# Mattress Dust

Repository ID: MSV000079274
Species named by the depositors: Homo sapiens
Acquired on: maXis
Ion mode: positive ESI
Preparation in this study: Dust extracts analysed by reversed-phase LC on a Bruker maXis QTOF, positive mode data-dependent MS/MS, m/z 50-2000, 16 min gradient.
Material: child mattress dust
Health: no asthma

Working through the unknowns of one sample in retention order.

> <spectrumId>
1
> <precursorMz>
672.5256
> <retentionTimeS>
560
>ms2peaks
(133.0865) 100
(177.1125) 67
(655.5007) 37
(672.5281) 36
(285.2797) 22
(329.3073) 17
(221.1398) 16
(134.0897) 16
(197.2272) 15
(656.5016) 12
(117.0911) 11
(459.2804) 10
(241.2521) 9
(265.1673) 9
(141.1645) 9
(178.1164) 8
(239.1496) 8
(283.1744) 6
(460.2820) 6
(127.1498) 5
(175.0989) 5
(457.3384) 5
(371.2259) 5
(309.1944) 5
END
Tentatively CCCCCCCCCCCCCCOCCOCCOCCOCCOCCOCCOCCOCCOCCOCCO or a related isomer (C34H70O11, [M+NH4]+). Class: Organooxygen compounds. Confidence 0.52.
Possible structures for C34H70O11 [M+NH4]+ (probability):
  CCCCCCCCCCCCCCOCCOCCOCCOCCOCCOCCOCCOCCOCCOCCO 52%
  something else 48%
Assigned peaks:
  672.5281 = precursor
  655.5007 = C34H71O11+
  459.2804 = C20H43O11+
  371.2259 = C16H35O9+
  285.2797 = C18H37O2+
  283.1744 = C12H27O7+
  241.2521 = C16H33O+
  239.1496 = C10H23O6+
  221.1398 = C10H21O5+
  197.2272 = C14H29+
  177.1125 = C8H17O4+
  141.1645 = C10H21+
  127.1498 = C9H19+
  117.0911 = C6H13O2+

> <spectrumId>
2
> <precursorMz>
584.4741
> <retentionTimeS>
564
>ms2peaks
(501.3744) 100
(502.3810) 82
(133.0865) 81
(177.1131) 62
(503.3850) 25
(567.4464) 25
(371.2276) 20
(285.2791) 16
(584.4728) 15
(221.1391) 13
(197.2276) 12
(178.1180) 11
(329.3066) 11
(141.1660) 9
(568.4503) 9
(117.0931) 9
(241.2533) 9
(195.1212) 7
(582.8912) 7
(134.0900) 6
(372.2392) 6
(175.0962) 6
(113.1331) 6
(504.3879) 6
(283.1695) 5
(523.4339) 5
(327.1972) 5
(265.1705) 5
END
Ion formula C30H66NO9+; adduct and structure open. Class: Organooxygen compounds. Confidence 0.95.
Assigned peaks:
  584.4728 = precursor
  567.4464 = C30H63O9+
  371.2276 = C16H35O9+
  285.2791 = C18H37O2+
  241.2533 = C16H33O+
  221.1391 = C10H21O5+
  197.2276 = C14H29+
  195.1212 = C8H19O5+
  177.1131 = C8H17O4+
  175.0962 = C8H15O4+
  113.1331 = C8H17+

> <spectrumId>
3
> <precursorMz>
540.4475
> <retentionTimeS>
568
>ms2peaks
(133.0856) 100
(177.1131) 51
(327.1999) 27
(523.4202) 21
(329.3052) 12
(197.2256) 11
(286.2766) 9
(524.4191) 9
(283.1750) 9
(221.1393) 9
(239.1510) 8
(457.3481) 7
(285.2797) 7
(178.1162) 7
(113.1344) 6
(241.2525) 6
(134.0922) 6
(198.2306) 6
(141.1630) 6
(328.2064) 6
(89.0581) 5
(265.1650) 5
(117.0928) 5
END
C28H62NO8+; most likely C28H58O8 as [M+NH4]+. No structure assigned. This scan alone may not settle the call. Confidence 0.82.
Possible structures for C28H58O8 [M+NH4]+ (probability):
  CCCCCCCCCCCCCCOCCOCCOCCOCCOCCOCCOCCO 39%
  something else 61%
Assigned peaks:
  524.4191 = C27H58NO8+
  523.4202 = C28H59O8+
  327.1999 = C14H31O8+
  286.2766 = C17H36NO2+
  285.2797 = C18H37O2+
  283.1750 = C12H27O7+
  265.1650 = C12H25O6+
  241.2525 = C16H33O+
  197.2256 = C14H29+
  141.1630 = C10H21+
  117.0928 = C6H13O2+

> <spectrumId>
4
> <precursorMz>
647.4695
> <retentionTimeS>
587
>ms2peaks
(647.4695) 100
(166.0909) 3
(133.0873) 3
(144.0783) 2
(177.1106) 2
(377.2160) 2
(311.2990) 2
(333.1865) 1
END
C33H68NaO10+; most likely C33H68O10 as [M+Na]+. No structure assigned. Confidence 0.75.
Possible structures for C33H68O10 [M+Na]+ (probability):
  CCCCCCCCCCCCCCCOCCOCCOCCOCCOCCOCCOCCOCCOCCO 39%
  CCCCCCCCCCCCCOCCOCCOCCOCCOCCOCCOCCOCCOCCOCC 12%
  CCCCCCCCCCCCOCC(C)OCC(C)OCC(C)OCCOCCOCCOCCOCCOCCO 5%
  something else 44%
Assigned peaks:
  647.4695 = precursor
  377.2160 = C16H34NaO8+
  177.1106 = C8H17O4+

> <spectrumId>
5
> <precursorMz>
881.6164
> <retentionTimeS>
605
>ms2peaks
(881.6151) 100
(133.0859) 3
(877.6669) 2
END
Tentatively CCCCCCCCCCCCCCCCOCCOCCOCCOCCOCCOCCOCCOCCOCCOCCOCCOCCOCCOCCO or a related isomer (C44H90O15, [M+Na]+). This ion alone may not settle the call. Confidence 0.51.

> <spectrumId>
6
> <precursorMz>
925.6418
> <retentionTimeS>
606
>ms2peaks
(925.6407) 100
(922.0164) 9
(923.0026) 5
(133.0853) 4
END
Best ion formula, uncertain: C46H94NaO16+. This ion alone may not settle the call.

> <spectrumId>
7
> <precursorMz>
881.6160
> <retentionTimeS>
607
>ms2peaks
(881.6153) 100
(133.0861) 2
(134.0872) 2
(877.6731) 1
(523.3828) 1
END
Tentatively CCCCCCCCCCCCCCCCOCCOCCOCCOCCOCCOCCOCCOCCOCCOCCOCCOCCOCCOCCO or a related isomer (C44H90O15, [M+Na]+). This ion alone may not settle the call. Confidence 0.50.
Assigned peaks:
  881.6153 = precursor
  523.3828 = C27H55O9+

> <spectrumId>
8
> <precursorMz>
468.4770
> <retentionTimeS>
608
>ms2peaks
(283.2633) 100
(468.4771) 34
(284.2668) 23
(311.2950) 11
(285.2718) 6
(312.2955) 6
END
C30H62NO2+; most likely C30H62NO2 as [M]+. No structure assigned. Confidence 0.83.
Possible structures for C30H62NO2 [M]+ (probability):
  CCCCCCCCCCCCCCCC(=O)OCC[N+](C)(C)CCCCCCCCCC (in silico) 12%
  tributyl(2-hexadecanoyloxyethyl)azanium, CCCCCCCCCCCCCCCC(=O)OCC[N+](CCCC)(CCCC)CCCC 11%
  something else 77%
Assigned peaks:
  468.4771 = precursor
  311.2950 = C20H39O2+
  283.2633 = C18H35O2+

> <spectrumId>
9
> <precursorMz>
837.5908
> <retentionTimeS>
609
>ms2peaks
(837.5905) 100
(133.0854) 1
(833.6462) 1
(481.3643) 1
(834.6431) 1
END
Best ion formula, uncertain: C42H86NaO14+. This ion alone may not settle the call.

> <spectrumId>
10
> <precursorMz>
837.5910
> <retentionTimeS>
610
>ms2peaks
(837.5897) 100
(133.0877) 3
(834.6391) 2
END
C42H86NaO14+; most likely C42H86O14 as [M+Na]+. No structure assigned. This ion alone may not settle the call. Confidence 0.76.

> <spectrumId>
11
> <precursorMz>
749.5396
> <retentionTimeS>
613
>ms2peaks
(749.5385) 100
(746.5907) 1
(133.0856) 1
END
Ion formula C38H78NaO12+; adduct and structure open. This ion alone may not settle the call.

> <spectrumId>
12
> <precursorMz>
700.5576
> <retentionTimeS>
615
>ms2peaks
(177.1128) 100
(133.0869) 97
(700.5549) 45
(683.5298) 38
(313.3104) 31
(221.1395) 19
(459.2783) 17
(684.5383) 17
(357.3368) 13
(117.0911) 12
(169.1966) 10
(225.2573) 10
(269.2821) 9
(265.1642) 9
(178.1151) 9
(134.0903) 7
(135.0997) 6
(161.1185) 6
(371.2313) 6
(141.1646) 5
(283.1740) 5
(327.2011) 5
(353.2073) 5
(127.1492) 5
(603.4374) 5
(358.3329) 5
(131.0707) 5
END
Tentatively CCCCCCCCCCCCCCCCOCCOCCOCCOCCOCCOCCOCCOCCOCCOCCO or a related isomer (C36H74O11, [M+NH4]+). This scan alone may not settle the call. Confidence 0.51.
Possible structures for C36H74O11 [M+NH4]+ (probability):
  CCCCCCCCCCCCCCCCOCCOCCOCCOCCOCCOCCOCCOCCOCCOCCO 35%
  something else 65%
Assigned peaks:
  700.5549 = precursor
  683.5298 = C36H75O11+
  459.2783 = C20H43O11+
  358.3329 = C21H44NO3+
  357.3368 = C22H45O3+
  327.2011 = C14H31O8+
  313.3104 = C20H41O2+
  283.1740 = C12H27O7+
  269.2821 = C18H37O+
  265.1642 = C12H25O6+
  225.2573 = C16H33+
  221.1395 = C10H21O5+
  177.1128 = C8H17O4+
  169.1966 = C12H25+
  161.1185 = C8H17O3+
  141.1646 = C10H21+
  135.0997 = C6H15O3+
  131.0707 = C6H11O3+
  127.1492 = C9H19+
  117.0911 = C6H13O2+

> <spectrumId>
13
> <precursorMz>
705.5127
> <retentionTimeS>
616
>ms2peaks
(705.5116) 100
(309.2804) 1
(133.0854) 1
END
Tentatively CCCCCCCCCCCCCCCCOCCOCCOCCOCCOCCOCCOCCOCCOCCOCCO or a related isomer (C36H74O11, [M+Na]+). This ion alone may not settle the call. Confidence 0.51.
Assigned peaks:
  705.5116 = precursor
  309.2804 = C20H37O2+

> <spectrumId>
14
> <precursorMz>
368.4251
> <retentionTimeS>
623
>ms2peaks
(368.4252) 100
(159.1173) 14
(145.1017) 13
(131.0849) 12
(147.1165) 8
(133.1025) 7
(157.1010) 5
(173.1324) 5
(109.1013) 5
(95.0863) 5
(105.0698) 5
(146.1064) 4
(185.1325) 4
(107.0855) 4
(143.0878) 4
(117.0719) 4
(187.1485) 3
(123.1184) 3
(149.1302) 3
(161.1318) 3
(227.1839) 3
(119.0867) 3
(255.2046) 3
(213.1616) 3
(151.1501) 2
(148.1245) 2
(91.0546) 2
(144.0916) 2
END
Small ions: 123.1184 C9H15+, 95.0863 C7H11+. Tentative formulas, best first: C25H54N+, score 0.55.

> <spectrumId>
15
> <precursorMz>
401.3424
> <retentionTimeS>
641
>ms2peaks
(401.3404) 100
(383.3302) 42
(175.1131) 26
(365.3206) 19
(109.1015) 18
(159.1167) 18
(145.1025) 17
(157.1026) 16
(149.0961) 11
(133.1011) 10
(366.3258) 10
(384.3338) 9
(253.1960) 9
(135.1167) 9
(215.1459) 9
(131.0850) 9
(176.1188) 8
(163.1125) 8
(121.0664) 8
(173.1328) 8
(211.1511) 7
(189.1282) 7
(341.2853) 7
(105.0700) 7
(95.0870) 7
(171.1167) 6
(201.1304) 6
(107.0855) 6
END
Tentatively CC(C)CCCC(C)C1CCC2C3C(=O)C=C4CCCC(O)C4(C)C3CCC12C or a related isomer (C27H44O2, [M+H]+). Confidence 0.51.
Possible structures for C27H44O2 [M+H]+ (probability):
  7-Oxocholesterol, CC(C)CCCC(C)C1CCC2C3C(=O)C=C4CC(O)CCC4(C)C3CCC12C 30%
  CC(C)CCCC(C)C1CCC2C3=C(C(=O)CC21C)C1(C)CCC(O)CC1CC3 7%
  Cholesta-5,7-diene-1,3-diol, CC(C)CCCC(C)C1CCC2C3=CC=C4CC(O)CC(O)C4(C)C3CCC21C 5%
  CC(C)CCCC(C)C1CCC2C3C(=O)C=C4CCCC(O)C4(C)C3CCC12C 4%
  something else 54%
Assigned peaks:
  401.3404 = precursor
  383.3302 = C27H43O+
  365.3206 = C27H41+
  341.2853 = C24H37O+
  189.1282 = C13H17O+
  175.1131 = C12H15O+
  173.1328 = C13H17+
  171.1167 = C13H15+
  163.1125 = C11H15O+
  159.1167 = C12H15+
  157.1026 = C12H13+
  149.0961 = C10H13O+
  145.1025 = C11H13+
  135.1167 = C10H15+
  131.0850 = C10H11+
  121.0664 = C8H9O+
  109.1015 = C8H13+
  107.0855 = C8H11+
  105.0700 = C8H9+
  95.0870 = C7H11+
